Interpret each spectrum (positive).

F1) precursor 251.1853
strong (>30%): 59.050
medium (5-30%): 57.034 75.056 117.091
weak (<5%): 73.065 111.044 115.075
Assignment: [M+H]+ of C12H26O5; best candidate, uncertain: Tetrapropylene glycol, CC(O)COC(C)COC(C)COC(C)CO. Class: Organooxygen compounds. Retention time: 2.2 min.
Chance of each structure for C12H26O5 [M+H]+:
- Tetrapropylene glycol, CC(O)COC(C)COC(C)COC(C)CO: 51%
- CC(O)COCC(C)OC(C)COCC(C)O: 7%
- 1-[2-[2-(2-hydroxypropoxy)propoxy]propoxy]propan-2-ol, CC(O)COCC(C)OCC(C)OCC(C)O: 6%
- 3-[3-[3-(3-hydroxypropoxy)propoxy]propoxy]propan-1-ol, OCCCOCCCOCCCOCCCO: 4%
- not listed: 32%
Peaks:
- 57.034 C3H5O+
- 59.050 C3H7O+
- 117.091 C6H13O2+

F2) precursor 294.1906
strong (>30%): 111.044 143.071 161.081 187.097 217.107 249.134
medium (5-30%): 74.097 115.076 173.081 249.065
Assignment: Tentative composition C13H28NO6+. Retention time: 2.2 min.
Peaks:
- 111.044 C6H7O2+
- 115.076 C6H11O2+
- 143.071 C7H11O3+
- 161.081 C7H13O4+
- 217.107 C10H17O5+ loss of C3H11NO
- 249.134 C11H21O6+ loss of C2H7N

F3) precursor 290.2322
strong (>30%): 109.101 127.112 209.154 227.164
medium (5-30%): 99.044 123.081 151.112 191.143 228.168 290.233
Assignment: Tentative composition C15H32NO4+. Retention time: 2.2 min.
Peaks:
- 99.044 C5H7O2+
- 109.101 C8H13+
- 123.081 C8H11O+
- 127.112 C8H15O+
- 151.112 C10H15O+
- 191.143 C13H19O+ loss of C2H13NO3
- 209.154 C13H21O2+ loss of C2H11NO2
- 227.164 C13H23O3+ loss of C2H9NO
- 290.233 C15H32NO4+ (precursor)

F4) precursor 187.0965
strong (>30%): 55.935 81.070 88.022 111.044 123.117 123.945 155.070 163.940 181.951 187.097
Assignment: Ion C9H15O4+, likely [M+H]+ of C9H14O4; structure open. Much of the strong signal is not assigned to this ion. Retention time: 2.2 min.

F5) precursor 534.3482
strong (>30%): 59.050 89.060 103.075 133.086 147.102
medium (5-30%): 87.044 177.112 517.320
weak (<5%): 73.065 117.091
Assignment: Likely COCCOCCOCCOCCOCCOCCOCCOCCOCCOCCOCCO (C23H48O12, [M+NH4]+). Retention time: 2.2 min.
Chance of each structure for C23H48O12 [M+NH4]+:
- COCCOCCOCCOCCOCCOCCOCCOCCOCCOCCOCCO: 72%
- not listed: 28%
Peaks:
- 59.050 C3H7O+
- 87.044 C4H7O2+
- 89.060 C4H9O2+
- 103.075 C5H11O2+ (piece *CCOCCOC)
- 133.086 C6H13O3+
- 147.102 C7H15O3+ (piece *CCOCCOCCOC)
- 177.112 C8H17O4+
- 517.320 C23H49O12+ loss of NH3

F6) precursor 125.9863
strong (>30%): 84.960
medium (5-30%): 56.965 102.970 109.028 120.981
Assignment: Probably not a sample metabolite as such: calcium adduct ion, CaC3H4NO2+. Retention time: 2.2 min.

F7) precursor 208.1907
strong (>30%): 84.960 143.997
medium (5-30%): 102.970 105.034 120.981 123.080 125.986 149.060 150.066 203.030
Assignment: Tentative composition C10H26NO3+. This spectrum alone may not be enough to confirm it. Much of the strong signal is not assigned to this ion. Retention time: 2.2 min.

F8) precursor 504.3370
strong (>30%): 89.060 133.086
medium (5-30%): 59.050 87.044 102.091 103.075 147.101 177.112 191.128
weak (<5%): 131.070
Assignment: [M+NH4]+ of C22H46O11; best candidate, uncertain: CCOCCOCCOCCOCCOCCOCCOCCOCCOCCOCCO. Class: Organooxygen compounds. Retention time: 2.2 min.
Chance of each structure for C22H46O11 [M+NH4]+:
- CCOCCOCCOCCOCCOCCOCCOCCOCCOCCOCCO: 61%
- OCCOCCOCCOCCOCCCCOCCOCCOCCOCCOCCO: 3%
- not listed: 36%
Peaks:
- 59.050 C3H7O+
- 87.044 C4H7O2+
- 89.060 C4H9O2+
- 103.075 C5H11O2+
- 133.086 C6H13O3+
- 147.101 C7H15O3+
- 177.112 C8H17O4+
- 191.128 C9H19O4+

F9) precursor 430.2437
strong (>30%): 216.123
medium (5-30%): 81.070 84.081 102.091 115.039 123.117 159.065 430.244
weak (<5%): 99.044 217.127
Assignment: Likely COC(=O)CCC(=O)OCCN1C(C)(C)CC(OC(=O)CCC(=O)OC)CC1(C)C (C21H35NO8, [M+H]+). Retention time: 2.2 min.
Chance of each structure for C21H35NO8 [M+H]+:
- COC(=O)CCC(=O)OCCN1C(C)(C)CC(OC(=O)CCC(=O)OC)CC1(C)C: 78%
- not listed: 22%
Peaks:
- 81.070 C6H9+
- 84.081 C5H10N+ tetrahydropyridinium (piperidine type)
- 99.044 C5H7O2+
- 102.091 C5H12NO+
- 115.039 C5H7O3+ (piece *C(=O)CCC(=O)OC)
- 123.117 C9H15+
- 159.065 C7H11O4+ (piece *CCOC(=O)CCC(=O)OC)
- 216.123 C10H18NO4+
- 430.244 C21H36NO8+ (precursor)

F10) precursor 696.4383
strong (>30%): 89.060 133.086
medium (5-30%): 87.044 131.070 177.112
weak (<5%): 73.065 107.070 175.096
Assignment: Likely HO-PEG15-OH, OCCOCCOCCOCCOCCOCCOCCOCCOCCOCCOCCOCCOCCOCCOCCO (C30H62O16, [M+NH4]+). Class: Organooxygen compounds. Retention time: 2.3 min.
Chance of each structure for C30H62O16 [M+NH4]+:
- HO-PEG15-OH, OCCOCCOCCOCCOCCOCCOCCOCCOCCOCCOCCOCCOCCOCCOCCO: 89%
- not listed: 11%
Peaks:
- 87.044 C4H7O2+
- 89.060 C4H9O2+ (piece *CCOCCO)
- 131.070 C6H11O3+
- 133.086 C6H13O3+ (piece *CCOCCOCCO)
- 177.112 C8H17O4+ (piece *CCOCCOCCOCCO)

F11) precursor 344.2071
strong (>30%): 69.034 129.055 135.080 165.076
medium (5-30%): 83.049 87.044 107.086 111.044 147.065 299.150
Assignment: Tentative composition C17H30NO6+. Retention time: 2.3 min.
Peaks:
- 69.034 C4H5O+
- 83.049 C5H7O+
- 87.044 C4H7O2+
- 107.086 C8H11+
- 111.044 C6H7O2+
- 129.055 C6H9O3+
- 135.080 C9H11O+
- 147.065 C6H11O4+
- 165.076 C6H13O5+
- 299.150 C15H23O6+ loss of C2H7N

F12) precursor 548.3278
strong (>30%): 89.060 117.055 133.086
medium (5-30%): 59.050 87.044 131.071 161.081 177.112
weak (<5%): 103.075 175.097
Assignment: Likely COC(=O)COCCOCCOCCOCCOCCOCCOCCOCCOCCOCCO (C23H46O13, [M+NH4]+). Retention time: 2.3 min.
Chance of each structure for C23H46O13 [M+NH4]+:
- COC(=O)COCCOCCOCCOCCOCCOCCOCCOCCOCCOCCO: 72%
- O=C(O)CCOCCOCCOCCOCCOCCOCCOCCOCCOCCOCCO: 4%
- not listed: 24%
Peaks:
- 59.050 C3H7O+
- 87.044 C4H7O2+
- 89.060 C4H9O2+ (piece *CCOCCO)
- 117.055 C5H9O3+
- 131.071 C6H11O3+
- 133.086 C6H13O3+ (piece *CCOCCOCCO)
- 161.081 C7H13O4+
- 175.097 C8H15O4+
- 177.112 C8H17O4+ (piece *CCOCCOCCOCCO)

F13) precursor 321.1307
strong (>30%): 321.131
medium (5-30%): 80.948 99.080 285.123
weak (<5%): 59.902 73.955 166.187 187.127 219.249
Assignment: Tentative composition C15H22NaO6+. This scan alone may not settle the call. Retention time: 2.3 min.

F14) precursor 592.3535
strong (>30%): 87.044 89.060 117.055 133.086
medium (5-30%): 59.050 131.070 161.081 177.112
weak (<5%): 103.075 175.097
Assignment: Likely COC(=O)COCCOCCOCCOCCOCCOCCOCCOCCOCCOCCOCCO (C25H50O14, [M+NH4]+). Class: Carboxylic acids and derivatives. Retention time: 2.3 min.
Chance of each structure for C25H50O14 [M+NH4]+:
- COC(=O)COCCOCCOCCOCCOCCOCCOCCOCCOCCOCCOCCO: 72%
- not listed: 28%
Peaks:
- 59.050 C3H7O+
- 87.044 C4H7O2+
- 89.060 C4H9O2+ (piece *CCOCCO)
- 117.055 C5H9O3+
- 131.070 C6H11O3+
- 133.086 C6H13O3+ (piece *CCOCCOCCO)
- 161.081 C7H13O4+
- 175.097 C8H15O4+
- 177.112 C8H17O4+ (piece *CCOCCOCCOCCO)

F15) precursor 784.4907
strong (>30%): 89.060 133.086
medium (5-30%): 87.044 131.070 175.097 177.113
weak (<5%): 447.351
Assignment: Likely HO-PEG17-OH, OCCOCCOCCOCCOCCOCCOCCOCCOCCOCCOCCOCCOCCOCCOCCOCCOCCO (C34H70O18, [M+NH4]+). Class: Organooxygen compounds. Retention time: 2.3 min.
Chance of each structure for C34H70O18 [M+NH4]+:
- HO-PEG17-OH, OCCOCCOCCOCCOCCOCCOCCOCCOCCOCCOCCOCCOCCOCCOCCOCCOCCO: 87%
- not listed: 13%
Peaks:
- 87.044 C4H7O2+
- 89.060 C4H9O2+ (piece *CCOCCO)
- 131.070 C6H11O3+
- 133.086 C6H13O3+ (piece *CCOCCOCCO)
- 175.097 C8H15O4+
- 177.113 C8H17O4+ (piece *CCOCCOCCOCCO)

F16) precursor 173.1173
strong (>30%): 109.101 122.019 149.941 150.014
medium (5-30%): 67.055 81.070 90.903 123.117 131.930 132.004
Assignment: Ion C9H17O3+, likely [M+H]+ of C9H16O3; structure open. Retention time: 2.3 min.

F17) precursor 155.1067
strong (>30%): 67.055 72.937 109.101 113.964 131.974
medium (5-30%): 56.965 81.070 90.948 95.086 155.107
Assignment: Ion C9H15O2+, likely [M+H]+ of C9H14O2; structure open. Much of the strong signal is not assigned to this ion. Retention time: 2.3 min.

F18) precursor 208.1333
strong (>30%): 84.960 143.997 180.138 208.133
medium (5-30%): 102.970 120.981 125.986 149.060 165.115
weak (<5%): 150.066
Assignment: Composition C12H18NO2+; not identified further. Another ion of the same compound would help confirm this. Much of the strong signal is not assigned to this ion. Retention time: 2.3 min.

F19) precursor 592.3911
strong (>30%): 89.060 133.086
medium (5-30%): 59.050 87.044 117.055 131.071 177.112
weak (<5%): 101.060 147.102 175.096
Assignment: Ion C26H58NO13+, likely [M+NH4]+ of C26H54O13; structure open. Retention time: 2.3 min.
Chance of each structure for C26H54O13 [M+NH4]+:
- CCOCCOCCOCCOCCOCCOCCOCCOCCOCCOCCOCCOCCO: 43%
- OCCOCCOCCOCCOCCOCCCCOCCOCCOCCOCCOCCOCCO: 5%
- not listed: 52%
Peaks:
- 59.050 C3H7O+
- 87.044 C4H7O2+
- 89.060 C4H9O2+
- 117.055 C5H9O3+
- 131.071 C6H11O3+
- 133.086 C6H13O3+
- 177.112 C8H17O4+

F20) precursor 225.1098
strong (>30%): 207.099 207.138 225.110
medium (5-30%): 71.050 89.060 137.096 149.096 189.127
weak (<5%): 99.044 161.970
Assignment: Tentative composition C10H18NaO4+. Retention time: 2.4 min.
Peaks:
- 71.050 C4H7O+
- 89.060 C4H9O2+
- 99.044 C5H7O2+
- 137.096 C9H13O+ loss of CH5NaO3
- 149.096 C10H13O+ loss of H5NaO3
- 207.099 C10H16NaO3+ loss of H2O
- 225.110 C10H18NaO4+ (precursor)

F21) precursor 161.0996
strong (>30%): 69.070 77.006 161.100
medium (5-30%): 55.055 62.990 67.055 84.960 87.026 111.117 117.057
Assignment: Ion C8H17OS+, likely [M+H]+ of C8H16OS; structure open. Retention time: 2.4 min.
Chance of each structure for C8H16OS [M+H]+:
- 1-sulfinyloctane, CCCCCCCC=S=O: 22%
- 3-butyl-1-oxido-2,3,4,5-tetrahydrothiophen-1-ium, CCCCC1CC[S+]([O-])C1: 4%
- 2,4,6-trimethylthiane 1-oxide, CC1CC(C)S(=O)C(C)C1: 4%
- not listed: 70%
Peaks:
- 55.055 C4H7+
- 62.990 CH3OS+ loss of C7H14
- 67.055 C5H7+ loss of C3H10OS
- 69.070 C5H9+ loss of C3H8OS
- 77.006 C2H5OS+ loss of C6H12
- 87.026 C4H7S+ loss of C4H10O
- 111.117 C8H15+ loss of H2OS
- 161.100 C8H17OS+ (precursor)

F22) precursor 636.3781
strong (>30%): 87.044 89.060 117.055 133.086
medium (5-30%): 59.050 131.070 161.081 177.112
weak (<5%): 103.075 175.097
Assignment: Likely COC(=O)COCCOCCOCCOCCOCCOCCOCCOCCOCCOCCOCCOCCO (C27H54O15, [M+NH4]+). Retention time: 2.4 min.
Chance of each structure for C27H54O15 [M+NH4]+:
- COC(=O)COCCOCCOCCOCCOCCOCCOCCOCCOCCOCCOCCOCCO: 72%
- O=C(O)CCOCCOCCOCCOCCOCCOCCOCCOCCOCCOCCOCCOCCO: 6%
- not listed: 22%
Peaks:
- 59.050 C3H7O+
- 87.044 C4H7O2+
- 89.060 C4H9O2+ (piece *CCOCCO)
- 103.075 C5H11O2+
- 117.055 C5H9O3+
- 131.070 C6H11O3+
- 133.086 C6H13O3+ (piece *CCOCCOCCO)
- 161.081 C7H13O4+
- 177.112 C8H17O4+ (piece *CCOCCOCCOCCO)

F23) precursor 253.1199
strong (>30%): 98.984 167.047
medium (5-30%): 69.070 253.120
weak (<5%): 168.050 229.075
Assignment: Tentative composition C10H22O5P+. Retention time: 2.4 min.
Chance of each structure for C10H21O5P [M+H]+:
- CC(C)(CO)COP1(=O)OCC(C)(C)CO1 (in silico): 14%
- CCC(OP1(=O)OCC(C)(C)CO1)C(C)O: 7%
- not listed: 79%
Peaks:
- 69.070 C5H9+
- 98.984 H4O4P+
- 167.047 C5H12O4P+ loss of C5H10O
- 253.120 C10H22O5P+ (precursor)

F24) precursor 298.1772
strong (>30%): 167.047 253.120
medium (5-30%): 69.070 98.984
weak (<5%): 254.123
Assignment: Tentative composition C17H25NNaO2+. Another ion of the same compound would help confirm this. Retention time: 2.4 min.
Peaks:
- 69.070 C5H9+
- 167.047 C10H8NaO+
- 253.120 C15H18NaO2+ loss of C2H7N

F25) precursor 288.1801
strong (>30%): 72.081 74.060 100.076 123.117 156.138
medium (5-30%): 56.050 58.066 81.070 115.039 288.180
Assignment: Likely COC(=O)CCC(=O)OC1CC(C)(C)N(O)C(C)(C)C1 (C14H25NO5, [M+H]+). Retention time: 2.4 min.
Chance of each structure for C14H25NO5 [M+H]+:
- COC(=O)CCC(=O)OC1CC(C)(C)N(O)C(C)(C)C1: 73%
- not listed: 27%
Peaks:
- 56.050 C3H6N+
- 58.066 C3H8N+
- 72.081 C4H10N+
- 74.060 C3H8NO+
- 81.070 C6H9+
- 100.076 C5H10NO+
- 115.039 C5H7O3+ (piece *C(=O)CCC(=O)OC)
- 123.117 C9H15+
- 156.138 C9H18NO+ (piece *C1CC(C)(C)N(O)C(C)(C)C1)
- 288.180 C14H26NO5+ (precursor)

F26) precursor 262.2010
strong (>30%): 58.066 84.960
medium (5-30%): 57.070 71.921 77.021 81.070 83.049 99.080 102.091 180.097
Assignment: Tentative composition C13H28NO4+. Retention time: 2.4 min.
Peaks:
- 57.070 C4H9+
- 58.066 C3H8N+
- 81.070 C6H9+
- 83.049 C5H7O+
- 99.080 C6H11O+
- 102.091 C5H12NO+

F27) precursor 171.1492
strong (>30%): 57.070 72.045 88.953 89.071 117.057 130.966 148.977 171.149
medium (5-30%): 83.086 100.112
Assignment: Ion C9H19N2O+, likely [M+H]+ of C9H18N2O; structure open. Retention time: 2.4 min.
Peaks:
- 57.070 C4H9+
- 72.045 C3H6NO+ loss of C6H13N
- 83.086 C6H11+ loss of C3H8N2O
- 89.071 C3H9N2O+ loss of C6H10
- 100.112 C6H14N+ loss of C3H5NO
- 171.149 C9H19N2O+ (precursor)

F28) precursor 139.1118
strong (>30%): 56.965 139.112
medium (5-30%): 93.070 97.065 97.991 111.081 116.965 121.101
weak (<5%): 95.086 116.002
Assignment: Composition C9H15O+; not identified further. Much of the strong signal is not assigned to this ion. Retention time: 2.5 min.

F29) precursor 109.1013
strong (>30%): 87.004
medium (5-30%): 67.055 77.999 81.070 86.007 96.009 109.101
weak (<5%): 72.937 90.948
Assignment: Composition C8H13+; not identified further. This scan alone may not settle the call. Much of the strong signal is not assigned to this ion. Retention time: 2.5 min.

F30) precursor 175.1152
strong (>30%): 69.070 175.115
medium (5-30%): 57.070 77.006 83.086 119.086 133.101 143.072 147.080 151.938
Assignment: Ion C9H19OS+, likely [M+H]+ of C9H18OS; structure open. Retention time: 2.5 min.
Peaks:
- 57.070 C4H9+
- 69.070 C5H9+
- 77.006 C2H5OS+ loss of C7H14
- 83.086 C6H11+ loss of C3H8OS
- 175.115 C9H19OS+ (precursor)

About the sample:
Source given for the study: environmental samples
MS platform: Q Exactive
Preparation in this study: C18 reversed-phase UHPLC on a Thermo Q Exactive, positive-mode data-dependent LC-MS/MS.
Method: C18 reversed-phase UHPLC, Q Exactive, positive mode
Data set: EMP 500 Metabolomics
